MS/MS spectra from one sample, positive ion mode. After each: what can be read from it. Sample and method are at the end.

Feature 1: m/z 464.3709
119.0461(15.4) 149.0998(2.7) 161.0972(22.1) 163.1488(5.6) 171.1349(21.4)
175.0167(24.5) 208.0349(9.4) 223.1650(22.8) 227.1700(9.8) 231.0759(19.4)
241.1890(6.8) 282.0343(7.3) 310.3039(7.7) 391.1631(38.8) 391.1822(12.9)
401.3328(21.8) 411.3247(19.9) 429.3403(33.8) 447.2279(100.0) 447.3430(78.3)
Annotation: Mass differences fit NH3 to 447.3430. Low-mass fragments fit 163.1488 C12H19+. Formula: undetermined. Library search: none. Observed at 2.0 min.

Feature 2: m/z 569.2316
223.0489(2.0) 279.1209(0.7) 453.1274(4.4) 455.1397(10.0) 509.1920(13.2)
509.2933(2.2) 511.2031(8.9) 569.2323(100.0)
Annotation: Best ion formula, uncertain: C33H38KO6+. This ion alone may not settle the call. Observed at 2.1 min.

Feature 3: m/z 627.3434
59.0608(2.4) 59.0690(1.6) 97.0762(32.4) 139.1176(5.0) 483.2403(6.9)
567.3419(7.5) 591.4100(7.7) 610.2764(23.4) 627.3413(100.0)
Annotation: Low-mass fragments fit 97.0762 C5H9N2+, 59.0608 C2H7N2+. Formula: undetermined. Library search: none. Observed at 2.1 min.

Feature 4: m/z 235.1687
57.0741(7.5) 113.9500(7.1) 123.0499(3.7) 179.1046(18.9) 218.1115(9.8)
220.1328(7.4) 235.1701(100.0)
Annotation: Best ion formula, uncertain: C15H23O2+. This scan alone may not settle the call. Observed at 2.2 min.

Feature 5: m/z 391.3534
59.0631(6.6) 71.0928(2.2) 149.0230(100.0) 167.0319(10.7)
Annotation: Ion formula C21H47N2O4+; adduct and structure open. This ion alone may not settle the call. Observed at 2.2 min.

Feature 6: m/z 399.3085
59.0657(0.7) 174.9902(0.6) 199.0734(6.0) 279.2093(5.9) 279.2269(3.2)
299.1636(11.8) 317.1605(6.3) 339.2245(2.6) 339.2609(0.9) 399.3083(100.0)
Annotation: Best ion formula, uncertain: C21H44NaO5+. This ion alone may not settle the call. Observed at 2.2 min.

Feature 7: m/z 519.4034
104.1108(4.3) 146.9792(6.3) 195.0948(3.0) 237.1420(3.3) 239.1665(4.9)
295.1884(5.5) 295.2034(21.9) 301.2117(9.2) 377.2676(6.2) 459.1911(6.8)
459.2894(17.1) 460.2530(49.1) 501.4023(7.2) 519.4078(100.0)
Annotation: Best ion formula, uncertain: C32H55O5+. The call may need more than this one scan. Observed at 2.2 min.

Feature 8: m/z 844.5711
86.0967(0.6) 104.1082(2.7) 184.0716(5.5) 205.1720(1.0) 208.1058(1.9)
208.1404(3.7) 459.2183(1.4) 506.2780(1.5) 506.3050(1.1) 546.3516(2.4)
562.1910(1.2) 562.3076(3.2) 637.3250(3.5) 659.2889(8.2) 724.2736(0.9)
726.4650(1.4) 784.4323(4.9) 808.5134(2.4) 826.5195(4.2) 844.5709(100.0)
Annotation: Low-mass fragments fit 104.1082 C5H14NO+, 86.0967 C5H12N+. Formula: undetermined. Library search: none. Observed at 2.5 min.

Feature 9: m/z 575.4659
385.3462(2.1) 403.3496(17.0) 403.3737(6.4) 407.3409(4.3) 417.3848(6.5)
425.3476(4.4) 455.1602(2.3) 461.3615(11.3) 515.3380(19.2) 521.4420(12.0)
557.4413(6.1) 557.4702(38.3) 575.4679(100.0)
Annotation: Best ion formula, uncertain: C36H63O5+. This ion alone may not settle the call. Observed at 2.6 min.

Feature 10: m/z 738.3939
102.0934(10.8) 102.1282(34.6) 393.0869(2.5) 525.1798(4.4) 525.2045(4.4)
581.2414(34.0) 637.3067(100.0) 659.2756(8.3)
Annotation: Low-mass fragments fit 102.1282 C6H16N+. Tentative formulas, best first: C34H60NO16+ (score 0.09, explains 74%). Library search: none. Observed at 2.6 min.

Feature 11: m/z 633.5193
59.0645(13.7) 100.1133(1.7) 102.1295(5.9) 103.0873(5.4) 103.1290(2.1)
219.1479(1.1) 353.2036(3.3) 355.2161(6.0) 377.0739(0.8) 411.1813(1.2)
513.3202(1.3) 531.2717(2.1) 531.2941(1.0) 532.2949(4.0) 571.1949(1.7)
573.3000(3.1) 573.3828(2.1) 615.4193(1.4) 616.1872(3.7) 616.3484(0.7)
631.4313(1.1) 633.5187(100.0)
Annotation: Low-mass fragments fit 103.0873 C4H11N2O+, 100.1133 C6H14N+. Formula: undetermined. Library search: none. Observed at 2.8 min.

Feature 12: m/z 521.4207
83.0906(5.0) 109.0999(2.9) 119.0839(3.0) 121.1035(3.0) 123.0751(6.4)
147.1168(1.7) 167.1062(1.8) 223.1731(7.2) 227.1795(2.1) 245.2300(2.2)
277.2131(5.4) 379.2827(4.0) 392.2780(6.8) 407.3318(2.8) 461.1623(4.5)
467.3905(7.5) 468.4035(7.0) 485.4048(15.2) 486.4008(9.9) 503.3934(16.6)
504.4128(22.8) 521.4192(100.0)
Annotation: Best ion formula, uncertain: C32H57O5+. Observed at 2.8 min.

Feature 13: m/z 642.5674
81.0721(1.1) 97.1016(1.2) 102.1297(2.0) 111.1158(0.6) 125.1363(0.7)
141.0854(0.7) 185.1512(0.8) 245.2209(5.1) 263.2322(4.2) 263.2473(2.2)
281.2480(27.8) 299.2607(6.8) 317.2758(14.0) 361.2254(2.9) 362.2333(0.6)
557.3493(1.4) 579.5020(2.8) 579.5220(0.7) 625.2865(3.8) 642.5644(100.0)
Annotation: Best ion formula, uncertain: C38H76NO6+. Observed at 2.9 min.
Annotated peaks: m/z 642.5644 C38H76NO6+ (precursor); m/z 579.5020 C36H67O5+ loss of C2H9NO; m/z 299.2607 C18H35O3+; m/z 281.2480 C18H33O2+; m/z 97.1016 C7H13+

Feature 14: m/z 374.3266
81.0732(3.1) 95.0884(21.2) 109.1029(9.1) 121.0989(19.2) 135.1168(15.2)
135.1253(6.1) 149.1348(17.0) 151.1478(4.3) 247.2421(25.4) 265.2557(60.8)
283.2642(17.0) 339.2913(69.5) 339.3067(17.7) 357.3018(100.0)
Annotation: Likely the lipid MG 18:1 (C21H40O4, [M+NH4]+). Observed at 2.9 min.
Annotated peaks: m/z 357.3018 C21H41O4+ loss of NH3; m/z 339.2913 C21H39O3+ loss of H2O + NH3; m/z 283.2642 C18H35O2+ loss of C3H9NO2; m/z 247.2421 C18H31+; m/z 151.1478 C11H19+; m/z 135.1168 C10H15+

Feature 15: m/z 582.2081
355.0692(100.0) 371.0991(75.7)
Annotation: Likely siloxane background ion. This scan alone may not settle the call. Observed at 3.0 min.

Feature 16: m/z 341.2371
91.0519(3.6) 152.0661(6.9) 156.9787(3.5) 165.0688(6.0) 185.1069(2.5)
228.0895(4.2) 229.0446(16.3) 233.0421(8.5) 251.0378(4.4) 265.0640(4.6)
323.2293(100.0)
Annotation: Likely calcium adduct ion: CaC18H37O3+. Observed at 3.2 min.

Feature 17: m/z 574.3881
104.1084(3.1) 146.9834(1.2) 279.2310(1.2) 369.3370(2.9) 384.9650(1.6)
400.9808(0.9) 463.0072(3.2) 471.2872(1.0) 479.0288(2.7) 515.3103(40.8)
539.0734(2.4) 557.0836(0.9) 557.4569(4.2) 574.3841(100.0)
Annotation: C28H58NNaO7P+; most likely C28H58NO7P as [M+Na]+. No structure assigned. Observed at 3.2 min.
Annotated peaks: m/z 574.3841 C28H58NNaO7P+ (precursor); m/z 515.3103 C25H49NaO7P+ loss of C3H9N; m/z 369.3370 C23H45O3+; m/z 104.1084 C5H14NO+

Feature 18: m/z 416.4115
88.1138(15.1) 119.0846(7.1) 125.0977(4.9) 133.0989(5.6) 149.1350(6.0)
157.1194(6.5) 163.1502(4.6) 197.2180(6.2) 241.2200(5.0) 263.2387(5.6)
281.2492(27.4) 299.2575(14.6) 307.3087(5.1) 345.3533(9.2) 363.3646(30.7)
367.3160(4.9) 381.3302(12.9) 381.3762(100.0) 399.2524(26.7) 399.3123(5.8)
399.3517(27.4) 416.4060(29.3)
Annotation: Mass differences fit H2O + NH3 to 381.3762. Tentative formulas, best first: C25H54NO3+ (score 0.18, explains 29%). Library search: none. Observed at 3.3 min.

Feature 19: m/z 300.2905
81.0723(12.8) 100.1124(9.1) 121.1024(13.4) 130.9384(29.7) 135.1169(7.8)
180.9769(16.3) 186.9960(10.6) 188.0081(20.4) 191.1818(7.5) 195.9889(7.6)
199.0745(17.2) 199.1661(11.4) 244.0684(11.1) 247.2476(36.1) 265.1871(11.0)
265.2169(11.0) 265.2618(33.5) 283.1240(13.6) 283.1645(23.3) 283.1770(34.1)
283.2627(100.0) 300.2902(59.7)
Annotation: Ion formula C18H38NO2+; adduct and structure open. Much of the strong signal is not assigned to this ion. Observed at 3.3 min.

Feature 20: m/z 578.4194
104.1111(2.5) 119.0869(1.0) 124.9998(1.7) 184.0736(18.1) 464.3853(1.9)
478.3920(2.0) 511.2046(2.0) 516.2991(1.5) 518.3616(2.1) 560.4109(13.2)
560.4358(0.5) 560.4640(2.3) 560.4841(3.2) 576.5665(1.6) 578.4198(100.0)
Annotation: C30H61NO7P+; most likely C30H60NO7P as [M+H]+. No structure assigned. Class: Glycerophospholipids. Observed at 3.3 min.
Annotated peaks: m/z 578.4198 C30H61NO7P+ (precursor); m/z 560.4109 C30H59NO6P+ loss of H2O; m/z 518.3616 C27H53NO6P+ loss of C3H8O; m/z 478.3920 C29H52NO4+; m/z 464.3853 C25H55NO4P+; m/z 184.0736 C5H15NO4P+; m/z 124.9998 C2H6O4P+; m/z 119.0869 C9H11+

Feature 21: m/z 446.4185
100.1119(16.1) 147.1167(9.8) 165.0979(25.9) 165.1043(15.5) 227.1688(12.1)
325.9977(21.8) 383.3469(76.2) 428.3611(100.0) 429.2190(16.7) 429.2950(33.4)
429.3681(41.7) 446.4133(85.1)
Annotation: Low-mass fragments fit 147.1167 C11H15+, 100.1119 C6H14N+. Formula: undetermined. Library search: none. Observed at 3.6 min.

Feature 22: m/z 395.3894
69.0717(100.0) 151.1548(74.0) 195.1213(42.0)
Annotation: Ion formula C26H51O2+; adduct and structure open. This ion alone may not settle the call. Observed at 3.7 min.

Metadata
Run type: pooled QC
Method: positive ion mode
Study: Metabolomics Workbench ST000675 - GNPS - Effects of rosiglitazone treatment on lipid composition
